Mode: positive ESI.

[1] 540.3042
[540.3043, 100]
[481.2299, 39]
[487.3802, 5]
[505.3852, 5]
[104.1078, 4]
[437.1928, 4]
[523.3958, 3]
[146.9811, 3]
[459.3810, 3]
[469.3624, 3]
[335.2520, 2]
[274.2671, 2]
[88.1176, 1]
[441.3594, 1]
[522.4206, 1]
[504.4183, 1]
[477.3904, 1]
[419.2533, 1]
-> Ion formula C26H48NNaO7P+; adduct and structure open. This ion alone may not settle the call. RT 63 s.

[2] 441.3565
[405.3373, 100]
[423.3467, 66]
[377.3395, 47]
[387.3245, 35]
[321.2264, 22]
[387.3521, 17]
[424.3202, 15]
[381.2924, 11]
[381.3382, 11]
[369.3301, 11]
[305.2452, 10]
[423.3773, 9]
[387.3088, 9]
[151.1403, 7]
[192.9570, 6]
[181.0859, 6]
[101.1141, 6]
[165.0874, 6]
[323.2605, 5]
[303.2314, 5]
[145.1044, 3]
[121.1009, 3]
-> Precursor loses H2O to 423.3467, 2 H2O to 405.3373, C2H4O2 to 381.3382. Formula: undetermined. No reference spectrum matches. RT 62 s.

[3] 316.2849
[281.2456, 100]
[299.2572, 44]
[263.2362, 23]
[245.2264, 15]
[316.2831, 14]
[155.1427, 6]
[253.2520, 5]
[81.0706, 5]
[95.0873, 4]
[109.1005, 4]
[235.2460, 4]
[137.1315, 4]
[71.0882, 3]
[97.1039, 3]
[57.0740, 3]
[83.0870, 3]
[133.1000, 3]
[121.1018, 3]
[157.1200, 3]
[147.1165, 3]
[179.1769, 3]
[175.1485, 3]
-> Ion formula C18H38NO3+; adduct and structure open. This scan alone may not settle the call. RT 64 s.

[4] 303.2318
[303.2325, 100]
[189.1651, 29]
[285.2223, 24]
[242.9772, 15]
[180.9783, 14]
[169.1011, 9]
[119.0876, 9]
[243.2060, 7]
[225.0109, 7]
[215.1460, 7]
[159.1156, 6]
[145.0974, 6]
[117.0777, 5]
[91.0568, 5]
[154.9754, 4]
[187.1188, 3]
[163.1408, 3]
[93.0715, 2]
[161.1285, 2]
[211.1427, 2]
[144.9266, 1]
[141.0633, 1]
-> C20H31O2+; most likely C20H30O2 as [M+H]+. No structure assigned. RT 54 s.

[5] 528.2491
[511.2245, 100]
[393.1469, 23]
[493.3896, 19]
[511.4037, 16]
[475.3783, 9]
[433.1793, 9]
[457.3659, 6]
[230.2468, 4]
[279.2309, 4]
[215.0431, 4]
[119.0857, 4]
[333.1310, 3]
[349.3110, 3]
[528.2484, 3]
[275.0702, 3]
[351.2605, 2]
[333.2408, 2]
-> Precursor loses NH3 to 511.2245. Tentative formulas, best first: C26H39N3NaO5S+, score 0.12. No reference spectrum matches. RT 63 s.

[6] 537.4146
[537.4173, 100] precursor
[519.4041, 49] C32H55O5+ (H2O lost)
[501.3932, 33] C32H53O4+ (2 H2O lost)
[502.3976, 16]
[389.3365, 14]
[519.3578, 12]
[520.4032, 12]
[373.2718, 8]
[483.3815, 8] C32H51O3+ (3 H2O lost)
[520.2352, 7]
[477.2849, 6]
[466.3669, 6] C28H50O5+•
[406.2993, 5]
[484.3862, 5]
[502.3772, 5]
[391.2775, 4]
[278.2202, 4]
[477.3013, 4]
[273.2050, 4] C15H29O4+
[293.2485, 4] C19H33O2+
[520.2540, 4]
[341.2547, 3]
-> Best ion formula, uncertain: C32H57O6+. RT 65 s.

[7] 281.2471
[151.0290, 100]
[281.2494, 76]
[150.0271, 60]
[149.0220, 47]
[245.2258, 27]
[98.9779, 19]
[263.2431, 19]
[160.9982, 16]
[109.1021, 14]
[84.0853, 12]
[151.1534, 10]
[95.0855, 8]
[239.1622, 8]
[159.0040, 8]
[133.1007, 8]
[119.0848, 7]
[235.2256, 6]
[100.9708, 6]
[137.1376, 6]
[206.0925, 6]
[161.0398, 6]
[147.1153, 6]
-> Best ion formula, uncertain: C18H33O2+. Some main peaks are unassigned, so the spectrum may be mixed. RT 62 s.

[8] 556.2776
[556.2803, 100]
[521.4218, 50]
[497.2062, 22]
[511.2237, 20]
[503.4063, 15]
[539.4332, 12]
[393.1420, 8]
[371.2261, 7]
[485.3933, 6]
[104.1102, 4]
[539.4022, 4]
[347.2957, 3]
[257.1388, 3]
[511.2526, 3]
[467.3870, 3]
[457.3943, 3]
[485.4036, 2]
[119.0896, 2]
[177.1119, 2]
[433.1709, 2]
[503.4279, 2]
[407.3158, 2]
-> Precursor loses C2H7N to 511.2237, C3H9N to 497.2062. Formula: undetermined. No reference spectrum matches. RT 63 s.

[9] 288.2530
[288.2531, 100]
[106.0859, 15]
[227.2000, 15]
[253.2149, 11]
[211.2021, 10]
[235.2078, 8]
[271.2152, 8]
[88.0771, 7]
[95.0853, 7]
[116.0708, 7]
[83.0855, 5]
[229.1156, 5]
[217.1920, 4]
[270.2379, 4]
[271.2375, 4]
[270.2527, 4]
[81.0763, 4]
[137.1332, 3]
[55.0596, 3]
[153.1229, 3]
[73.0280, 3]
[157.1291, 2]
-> Tentatively Lauryl diethanolamide, CCCCCCCCCCCC(=O)N(CCO)CCO or a related isomer (C16H33NO3, [M+H]+). RT 54 s.

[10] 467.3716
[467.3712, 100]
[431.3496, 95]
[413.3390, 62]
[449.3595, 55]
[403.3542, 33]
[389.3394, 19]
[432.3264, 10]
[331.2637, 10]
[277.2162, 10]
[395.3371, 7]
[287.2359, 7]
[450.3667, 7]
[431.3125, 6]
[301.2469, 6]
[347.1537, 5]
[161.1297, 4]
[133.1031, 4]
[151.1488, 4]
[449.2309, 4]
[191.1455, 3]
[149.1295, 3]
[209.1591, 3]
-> Best ion formula, uncertain: C28H51O5+. This ion alone may not settle the call. RT 55 s.

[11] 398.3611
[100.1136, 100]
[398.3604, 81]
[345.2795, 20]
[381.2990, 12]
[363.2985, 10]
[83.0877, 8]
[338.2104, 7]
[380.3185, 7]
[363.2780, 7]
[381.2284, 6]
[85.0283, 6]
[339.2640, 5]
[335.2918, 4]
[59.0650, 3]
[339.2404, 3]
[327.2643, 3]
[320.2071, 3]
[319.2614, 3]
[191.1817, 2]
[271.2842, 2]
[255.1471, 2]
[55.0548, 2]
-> Best ion formula, uncertain: C24H48NO3+. This scan alone may not settle the call. RT 59 s.

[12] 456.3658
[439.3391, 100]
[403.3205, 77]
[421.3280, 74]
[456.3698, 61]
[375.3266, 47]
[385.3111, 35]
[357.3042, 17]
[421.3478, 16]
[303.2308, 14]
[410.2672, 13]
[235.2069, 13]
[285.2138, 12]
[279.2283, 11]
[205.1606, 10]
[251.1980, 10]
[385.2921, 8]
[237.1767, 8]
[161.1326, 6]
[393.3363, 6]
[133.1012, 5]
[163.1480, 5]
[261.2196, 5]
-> Low-mass fragments fit 163.1480 C12H19+, 161.1326 C12H17+, 133.1012 C10H13+. Formula: undetermined. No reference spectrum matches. RT 54 s.

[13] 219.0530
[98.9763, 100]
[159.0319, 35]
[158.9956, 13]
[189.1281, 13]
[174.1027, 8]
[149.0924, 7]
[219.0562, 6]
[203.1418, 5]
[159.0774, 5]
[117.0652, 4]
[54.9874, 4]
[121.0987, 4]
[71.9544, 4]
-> Reads as metal adduct ion. RT 64 s.

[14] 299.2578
[281.2477, 100] C18H33O2+ (H2O lost)
[187.0009, 20]
[239.1321, 19]
[263.2400, 19]
[130.9399, 14]
[83.0877, 8]
[221.2218, 8]
[245.2283, 8]
[243.0572, 7]
[207.1727, 7]
[57.0736, 6]
[179.1421, 6]
[149.1367, 6]
[111.1193, 5]
[69.0697, 5] C5H9+
[95.0841, 5]
[97.0995, 5]
[96.9526, 5]
[175.1541, 4]
[123.1158, 4]
[163.1501, 4]
[81.0713, 4]
-> C18H35O3+; most likely C18H34O3 as [M+H]+. No structure assigned. This scan alone may not settle the call. RT 59 s.
Ranked candidates for C18H34O3 [M+H]+: 0.12 10-Oxooctadecanoic acid, CCCCCCCCC(=O)CCCCCCCCC(=O)O | 0.06 12-Oxooctadecanoic acid, CCCCCCC(=O)CCCCCCCCCCC(=O)O | 0.03 4-Oxooctadecanoic acid, CCCCCCCCCCCCCCC(=O)CCC(=O)O | 0.79 not listed

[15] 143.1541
[143.1545, 100] precursor
[59.0629, 18]
[101.1077, 14] C5H13N2+ (C3H6 lost)
[84.0817, 6] C5H10N+ (C3H9N lost)
[102.0909, 1]
[125.1068, 1]
[101.0081, 1]
-> C8H19N2+; most likely C8H18N2 as [M+H]+. No structure assigned. RT 56 s.
Ranked candidates for C8H18N2 [M+H]+: 0.06 N,N'-di(propan-2-yl)ethene-1,2-diamine, CC(C)NC=CNC(C)C | 0.06 N,N'-di(propan-2-yl)ethanimidamide, CC(=NC(C)C)NC(C)C | 0.88 not listed

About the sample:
Run details: run type: pooled QC
Data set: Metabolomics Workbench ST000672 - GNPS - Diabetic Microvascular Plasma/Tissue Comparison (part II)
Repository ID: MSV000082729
